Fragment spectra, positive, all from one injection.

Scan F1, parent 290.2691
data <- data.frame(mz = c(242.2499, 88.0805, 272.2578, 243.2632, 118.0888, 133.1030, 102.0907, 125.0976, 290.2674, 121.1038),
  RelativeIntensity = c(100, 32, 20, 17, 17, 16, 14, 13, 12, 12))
Tentative composition C16H36NO3+. Retention time: 5.7 min.

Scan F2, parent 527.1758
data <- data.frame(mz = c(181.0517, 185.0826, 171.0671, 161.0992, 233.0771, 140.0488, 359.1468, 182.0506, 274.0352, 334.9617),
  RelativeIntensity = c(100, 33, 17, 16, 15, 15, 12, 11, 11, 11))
Composition C24H31O13+; not identified further. A better scan would help confirm this. Some main peaks are unassigned, so the spectrum may be mixed. Retention time: 4.1 min.

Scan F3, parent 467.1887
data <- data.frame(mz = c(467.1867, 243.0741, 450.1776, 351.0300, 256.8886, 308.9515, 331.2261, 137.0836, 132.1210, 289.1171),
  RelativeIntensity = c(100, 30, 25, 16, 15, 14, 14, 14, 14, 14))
Tentative composition C21H32NaO10+. A better scan would help confirm this. Some main peaks are unassigned, so the spectrum may be mixed. Retention time: 3.3 min.

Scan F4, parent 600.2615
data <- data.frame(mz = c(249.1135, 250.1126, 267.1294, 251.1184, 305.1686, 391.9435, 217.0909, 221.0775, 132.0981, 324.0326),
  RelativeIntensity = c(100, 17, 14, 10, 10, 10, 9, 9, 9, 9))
[M+NH4]+ of C28H38O13; a weak lead is COc1cc(C2c3cc(OC)c(OC)c(O)c3CC(CO)C2CO)cc(OC)c1OC1OC(CO)C(O)C(O)C1O or something close to it. A better scan would help confirm this. Estimated probability 0.51. Retention time: 3.5 min.
Peak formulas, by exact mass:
- 249.1135 C14H17O4+
Candidates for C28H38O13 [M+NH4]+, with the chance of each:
- 27% Lyoniresinol 9'-glucoside, COc1cc(C2c3c(cc(OC)c(O)c3OC)CC(CO)C2COC2OC(CO)C(O)C(O)C2O)cc(OC)c1O
- 5% COc1cc(C2c3cc(OC)c(OC4OC(CO)C(O)C(O)C4O)c(OC)c3CC(CO)C2CO)cc(OC)c1O
- 4% COc1cc(C2c3cc(OC)c(O)c(OC)c3CC(CO)C2COC2OC(CO)C(O)C(O)C2O)cc(OC)c1O
- 4% COc1cc(C2c3cc(OC)c(OC)c(O)c3CC(CO)C2CO)cc(OC)c1OC1OC(CO)C(O)C(O)C1O
- 4% 5,5'-Dimethoxylariciresinol 4-O-glucoside, COc1cc(CC2COC(c3cc(OC)c(OC4OC(CO)C(O)C(O)C4O)c(OC)c3)C2CO)cc(OC)c1O
- 56% other

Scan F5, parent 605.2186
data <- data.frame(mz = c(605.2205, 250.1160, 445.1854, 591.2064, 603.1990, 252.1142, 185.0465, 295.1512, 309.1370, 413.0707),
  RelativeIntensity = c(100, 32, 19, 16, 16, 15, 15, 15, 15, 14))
Composition C28H38NaO13+; not identified further. Another ion of the same compound would help confirm this. Retention time: 3.5 min.

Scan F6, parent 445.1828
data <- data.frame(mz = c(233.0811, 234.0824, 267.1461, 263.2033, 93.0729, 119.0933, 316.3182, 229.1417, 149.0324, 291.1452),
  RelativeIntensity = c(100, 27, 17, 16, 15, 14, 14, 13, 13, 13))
Tentative composition C22H30NaO8+. A better scan would help confirm this. Retention time: 3.9 min.

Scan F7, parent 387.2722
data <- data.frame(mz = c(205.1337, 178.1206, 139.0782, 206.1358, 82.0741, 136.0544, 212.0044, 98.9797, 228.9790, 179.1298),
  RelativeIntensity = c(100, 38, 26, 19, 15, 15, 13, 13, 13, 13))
Composition C20H36N4NaO2+; not identified further. A better scan would help confirm this. Retention time: 4.1 min.

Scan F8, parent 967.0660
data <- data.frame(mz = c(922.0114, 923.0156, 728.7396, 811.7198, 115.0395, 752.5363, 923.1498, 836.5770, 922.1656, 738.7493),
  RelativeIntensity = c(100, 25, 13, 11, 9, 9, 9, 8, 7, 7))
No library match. Formula: undetermined. Losses from the precursor: C2H7N to 922.0114. Small ions: 115.0395 C5H7O3+. Retention time: 1.6 min.

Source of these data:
Organism or sample type: Mus musculus
Mass spectrometer: maXis
Sex: female
Health: healthy
Genotype: germ free
Method: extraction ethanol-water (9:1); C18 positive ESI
Extract: ethanol-water (9:1)
Title: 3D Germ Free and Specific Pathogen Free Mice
